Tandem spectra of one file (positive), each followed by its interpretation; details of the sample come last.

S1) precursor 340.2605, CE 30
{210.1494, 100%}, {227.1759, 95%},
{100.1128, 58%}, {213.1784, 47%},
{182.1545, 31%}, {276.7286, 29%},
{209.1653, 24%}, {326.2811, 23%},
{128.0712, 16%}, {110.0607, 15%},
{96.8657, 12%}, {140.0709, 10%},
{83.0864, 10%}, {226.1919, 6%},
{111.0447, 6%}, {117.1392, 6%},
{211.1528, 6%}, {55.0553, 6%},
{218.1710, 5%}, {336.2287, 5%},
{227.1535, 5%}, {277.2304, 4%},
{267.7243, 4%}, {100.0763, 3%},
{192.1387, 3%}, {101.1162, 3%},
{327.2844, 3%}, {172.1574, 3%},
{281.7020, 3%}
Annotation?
Ion formula probably C18H34N3O3+.
Fragment ions: 55.0553: C4H7+; 83.0864: C6H11+; 100.1128: C6H14N+; 110.0607: C6H8NO+; 111.0447: C6H7O2+; 117.1392: C6H17N2+; 128.0712: C6H10NO2+; 140.0709: C7H10NO2+; 182.1545: C11H20NO+ loss of C7H14N2O2; 209.1653: C12H21N2O+ loss of C6H13NO2; 210.1494: C12H20NO2+ loss of C6H14N2O; 226.1919: C12H24N3O+ loss of C6H10O2; 227.1759: C12H23N2O2+ loss of C6H11NO

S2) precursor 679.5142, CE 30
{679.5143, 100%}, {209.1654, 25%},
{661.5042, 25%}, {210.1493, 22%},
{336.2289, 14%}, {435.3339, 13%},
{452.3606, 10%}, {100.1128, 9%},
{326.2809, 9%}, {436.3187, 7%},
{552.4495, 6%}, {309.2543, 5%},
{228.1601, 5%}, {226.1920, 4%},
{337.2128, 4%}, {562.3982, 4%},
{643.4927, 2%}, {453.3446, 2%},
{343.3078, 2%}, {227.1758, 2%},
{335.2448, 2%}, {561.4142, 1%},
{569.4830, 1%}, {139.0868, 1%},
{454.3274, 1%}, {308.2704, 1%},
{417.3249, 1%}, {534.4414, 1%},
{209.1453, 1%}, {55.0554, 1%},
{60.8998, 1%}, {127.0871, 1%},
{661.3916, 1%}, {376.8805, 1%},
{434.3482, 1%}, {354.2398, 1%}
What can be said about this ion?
[M+H]+ of C36H66N6O6; a weak lead is O=C1CCCCC(=O)NCCCCCCNC(=O)CCCCC(=O)NCCCCCCNC(=O)CCCCC(=O)NCCCCCCN1 or something close to it.
Possible structures for C36H66N6O6 [M+H]+ (probability): O=C1CCCCC(=O)NCCCCCCNC(=O)CCCCC(=O)NCCCCCCNC(=O)CCCCC(=O)NCCCCCCN1 (0.35); other (0.65)
Fragment ions: 100.1128: C6H14N+; 139.0868: C7H11N2O+; 209.1654: C12H21N2O+; 210.1493: C12H20NO2+; 226.1920: C12H24N3O+; 227.1758: C12H23N2O2+; 228.1601: C12H22NO3+; 308.2704: C18H34N3O+; 326.2809: C18H36N3O2+; 343.3078: C18H39N4O2+; 417.3249: C24H41N4O2+; 435.3339: C24H43N4O3+; 436.3187: C24H42N3O4+; 452.3606: C24H46N5O3+; 453.3446: C24H45N4O4+; 534.4414: C30H56N5O3+ loss of C6H11NO3; 552.4495: C30H58N5O4+ loss of C6H9NO2; 561.4142: C30H53N6O4+ loss of C6H14O2; 562.3982: C30H52N5O5+ loss of C6H15NO; 569.4830: C35H61N4O2+ loss of CH6N2O4; 643.4927: C36H63N6O4+ loss of 2 H2O; 661.5042: C36H65N6O5+ loss of H2O; 679.5143: precursor

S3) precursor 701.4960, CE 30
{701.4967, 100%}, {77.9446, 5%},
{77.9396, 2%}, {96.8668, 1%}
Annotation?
Composition C36H66N6NaO6+; not identified further. This ion alone may not settle the call.

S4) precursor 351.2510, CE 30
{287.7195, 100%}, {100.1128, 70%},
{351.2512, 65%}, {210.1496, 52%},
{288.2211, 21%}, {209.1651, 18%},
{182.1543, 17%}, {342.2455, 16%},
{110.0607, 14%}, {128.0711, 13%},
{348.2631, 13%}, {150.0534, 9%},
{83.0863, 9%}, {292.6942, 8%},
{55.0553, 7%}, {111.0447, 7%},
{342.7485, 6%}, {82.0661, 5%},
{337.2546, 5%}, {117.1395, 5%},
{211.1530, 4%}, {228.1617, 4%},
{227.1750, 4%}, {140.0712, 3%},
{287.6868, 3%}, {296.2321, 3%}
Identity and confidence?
Fragments with one fitting formula: 128.0711 C6H10NO2+, 111.0447 C6H7O2+, 110.0607 C6H8NO+, 100.1128 C6H14N+, 83.0863 C6H11+, 82.0661 C5H8N+. No formula scored well. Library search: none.

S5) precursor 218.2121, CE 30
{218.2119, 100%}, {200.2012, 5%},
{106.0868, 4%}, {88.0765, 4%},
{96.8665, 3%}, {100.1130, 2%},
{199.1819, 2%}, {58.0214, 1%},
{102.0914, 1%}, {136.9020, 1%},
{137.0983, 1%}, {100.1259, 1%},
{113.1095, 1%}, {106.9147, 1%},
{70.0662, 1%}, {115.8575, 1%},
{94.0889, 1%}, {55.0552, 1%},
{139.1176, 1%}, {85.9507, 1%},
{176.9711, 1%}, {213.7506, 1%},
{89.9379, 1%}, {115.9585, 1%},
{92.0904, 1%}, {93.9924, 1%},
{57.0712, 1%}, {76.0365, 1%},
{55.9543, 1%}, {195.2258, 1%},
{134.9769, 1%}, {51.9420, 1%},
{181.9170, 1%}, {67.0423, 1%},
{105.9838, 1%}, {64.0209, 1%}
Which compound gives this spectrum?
Composition C12H28NO2+; not identified further.

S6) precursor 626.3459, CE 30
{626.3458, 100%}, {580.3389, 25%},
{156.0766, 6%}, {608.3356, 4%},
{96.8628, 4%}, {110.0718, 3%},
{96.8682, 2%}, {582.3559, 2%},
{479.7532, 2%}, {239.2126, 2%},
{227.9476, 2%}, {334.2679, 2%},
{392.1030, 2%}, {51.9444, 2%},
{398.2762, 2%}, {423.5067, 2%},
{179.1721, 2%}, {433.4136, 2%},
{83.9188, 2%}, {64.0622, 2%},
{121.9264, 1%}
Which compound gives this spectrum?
Losses from the precursor: H2O to 608.3356. Tentative formulas, best first: C33H43F3N7O2+ (55% of fragment height). The first would be C33H42F3N7O2 as [M+H]+. Under C33H43F3N7O2+: assigned ions: 608.3356 C33H41F3N7O+, 582.3559 C32H43F3N7+, 580.3389 C32H41F3N7+, 239.2126 C14H27N2O+, 110.0718 C5H8N3+. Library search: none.

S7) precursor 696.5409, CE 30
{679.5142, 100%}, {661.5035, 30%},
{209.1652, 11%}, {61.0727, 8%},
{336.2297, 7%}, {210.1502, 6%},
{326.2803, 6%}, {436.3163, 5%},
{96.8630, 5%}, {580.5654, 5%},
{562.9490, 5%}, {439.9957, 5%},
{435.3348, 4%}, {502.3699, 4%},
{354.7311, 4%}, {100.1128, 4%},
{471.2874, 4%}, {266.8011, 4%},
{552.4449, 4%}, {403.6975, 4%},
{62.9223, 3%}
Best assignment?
Ion formula probably C36H70N7O6+.
Possible structures for C36H66N6O6 [M+NH4]+ (probability): O=C1CCCCCNC(=O)CCCCCNC(=O)CCCCCNC(=O)CCCCCNC(=O)CCCCCNC(=O)CCCCCN1 (0.52); CC(C)CC1NC(=O)C(CC(C)C)NC(=O)C(CC(C)C)NC(=O)C(CC(C)C)NC(=O)C(CC(C)C)NC(=O)C(CC(C)C)NC1=O (0.04); other (0.44)
Fragment ions: 209.1652: C12H21N2O+; 210.1502: C12H20NO2+; 336.2297: C18H30N3O3+; 435.3348: C24H43N4O3+; 436.3163: C19H42N5O6+; 580.5654: C33H70N7O+ loss of C3O5; 661.5035: C36H65N6O5+ loss of H2O + NH3; 679.5142: C36H67N6O6+ loss of NH3

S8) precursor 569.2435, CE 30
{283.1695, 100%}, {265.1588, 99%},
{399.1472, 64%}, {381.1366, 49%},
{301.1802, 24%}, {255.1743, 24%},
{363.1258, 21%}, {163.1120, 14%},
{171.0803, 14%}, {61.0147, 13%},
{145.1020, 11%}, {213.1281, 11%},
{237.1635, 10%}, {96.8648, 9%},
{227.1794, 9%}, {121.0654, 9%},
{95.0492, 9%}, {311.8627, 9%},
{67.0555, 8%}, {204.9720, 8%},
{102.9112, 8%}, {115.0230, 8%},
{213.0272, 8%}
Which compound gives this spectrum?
Fragments with one fitting formula: 145.1020 C11H13+, 121.0654 C8H9O+. No formula scored well. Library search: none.
